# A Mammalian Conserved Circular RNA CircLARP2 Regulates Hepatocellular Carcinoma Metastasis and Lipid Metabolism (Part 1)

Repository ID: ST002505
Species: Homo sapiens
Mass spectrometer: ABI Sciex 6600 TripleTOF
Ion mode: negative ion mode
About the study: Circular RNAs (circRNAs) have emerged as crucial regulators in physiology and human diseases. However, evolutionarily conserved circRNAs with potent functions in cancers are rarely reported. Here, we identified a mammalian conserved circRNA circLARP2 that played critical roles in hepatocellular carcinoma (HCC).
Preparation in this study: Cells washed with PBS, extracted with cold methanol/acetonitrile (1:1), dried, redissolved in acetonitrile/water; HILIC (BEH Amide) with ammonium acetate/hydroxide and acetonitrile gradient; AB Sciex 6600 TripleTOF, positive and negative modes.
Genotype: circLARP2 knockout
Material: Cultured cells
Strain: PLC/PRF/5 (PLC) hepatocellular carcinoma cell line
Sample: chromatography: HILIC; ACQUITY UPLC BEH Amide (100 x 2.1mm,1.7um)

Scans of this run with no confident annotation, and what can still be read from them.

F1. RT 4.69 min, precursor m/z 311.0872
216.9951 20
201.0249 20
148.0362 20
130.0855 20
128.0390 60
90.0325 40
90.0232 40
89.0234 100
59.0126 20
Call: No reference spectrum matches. Formula: undetermined. By mass alone: 89.0234 C3H5O3-, 59.0126 C2H3O2-. Often a marker: 89.0234 (lactate); isomers are possible. The spectrum may be mixed.

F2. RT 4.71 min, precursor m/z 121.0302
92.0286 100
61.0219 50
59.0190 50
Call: Tentative composition C7H5O2-. Some main peaks are unassigned, so the spectrum may be mixed.

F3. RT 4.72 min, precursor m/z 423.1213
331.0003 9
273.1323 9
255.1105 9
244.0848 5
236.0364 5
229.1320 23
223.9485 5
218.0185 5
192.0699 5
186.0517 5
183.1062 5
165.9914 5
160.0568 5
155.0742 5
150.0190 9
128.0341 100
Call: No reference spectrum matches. Tentative formulas, best first: C19H23N2O7S- (89% of fragment height).

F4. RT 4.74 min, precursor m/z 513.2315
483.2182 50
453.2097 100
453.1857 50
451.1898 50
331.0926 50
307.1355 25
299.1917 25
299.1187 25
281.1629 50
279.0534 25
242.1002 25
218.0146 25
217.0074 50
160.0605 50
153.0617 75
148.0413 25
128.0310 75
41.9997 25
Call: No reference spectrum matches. Formula: undetermined. Neutral losses: CH2O to 483.2182, C2H4O2 to 453.2097.

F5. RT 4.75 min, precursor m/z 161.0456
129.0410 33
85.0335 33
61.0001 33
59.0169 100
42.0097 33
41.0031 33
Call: Tentative composition C6H9O5-. Some main peaks are unassigned, so the spectrum may be mixed. The spectrum may be mixed.

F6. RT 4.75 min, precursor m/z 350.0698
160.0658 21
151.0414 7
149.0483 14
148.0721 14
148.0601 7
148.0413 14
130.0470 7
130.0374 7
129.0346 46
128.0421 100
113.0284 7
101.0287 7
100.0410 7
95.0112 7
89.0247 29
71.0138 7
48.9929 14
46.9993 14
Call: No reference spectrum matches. Formula: undetermined. By mass alone: 100.0410 C4H6NO2-, 71.0138 C3H3O2-.

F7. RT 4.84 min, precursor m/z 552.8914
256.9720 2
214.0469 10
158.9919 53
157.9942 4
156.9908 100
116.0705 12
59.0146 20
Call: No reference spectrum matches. Formula: undetermined. By mass alone: 116.0705 C5H10NO2-, 59.0146 C2H3O2-.

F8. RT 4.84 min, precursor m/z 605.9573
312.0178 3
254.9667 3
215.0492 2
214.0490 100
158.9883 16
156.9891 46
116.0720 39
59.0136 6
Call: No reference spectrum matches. Formula: undetermined. By mass alone: 116.0720 C5H10NO2-, 59.0136 C2H3O2-.

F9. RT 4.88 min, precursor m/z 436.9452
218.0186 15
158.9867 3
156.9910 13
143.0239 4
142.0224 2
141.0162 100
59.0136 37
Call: Probably not a sample metabolite as such: salt cluster ion, C9H11O10F3NaK2-.

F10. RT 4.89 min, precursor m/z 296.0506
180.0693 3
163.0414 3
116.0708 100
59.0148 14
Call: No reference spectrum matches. Tentative formulas, best first: C15H10N3O2S- (100% of fragment height); C14H15ClNO2S- (95% of fragment height). By mass alone: 116.0708 C5H10NO2-, 59.0148 C2H3O2-.

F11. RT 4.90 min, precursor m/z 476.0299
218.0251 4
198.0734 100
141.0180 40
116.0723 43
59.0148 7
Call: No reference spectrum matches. Tentative formulas, best first: C16H14NO16- (97% of fragment height). By mass alone: 116.0723 C5H10NO2-, 59.0148 C2H3O2-.

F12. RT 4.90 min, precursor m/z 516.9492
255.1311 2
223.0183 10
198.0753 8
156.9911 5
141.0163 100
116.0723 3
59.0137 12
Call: Probably not a sample metabolite as such: salt cluster ion, C10H18O14PNa2K2-.

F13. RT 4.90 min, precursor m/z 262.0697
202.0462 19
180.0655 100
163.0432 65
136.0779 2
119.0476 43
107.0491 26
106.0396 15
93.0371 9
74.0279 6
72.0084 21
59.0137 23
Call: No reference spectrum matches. Formula: undetermined. By mass alone: 72.0084 C2H2NO2-, 59.0137 C2H3O2-.

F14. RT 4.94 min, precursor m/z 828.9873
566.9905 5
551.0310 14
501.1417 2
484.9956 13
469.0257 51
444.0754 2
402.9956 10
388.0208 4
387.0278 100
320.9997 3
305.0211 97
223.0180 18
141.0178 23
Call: Probably not a sample metabolite as such: salt cluster ion, C20H30O20Na7K2-.

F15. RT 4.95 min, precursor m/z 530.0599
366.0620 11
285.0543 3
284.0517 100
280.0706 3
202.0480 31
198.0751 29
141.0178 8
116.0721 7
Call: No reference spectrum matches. Tentative formulas, best first: C20H20NO14S- (100% of fragment height). By mass alone: 116.0721 C5H10NO2-.
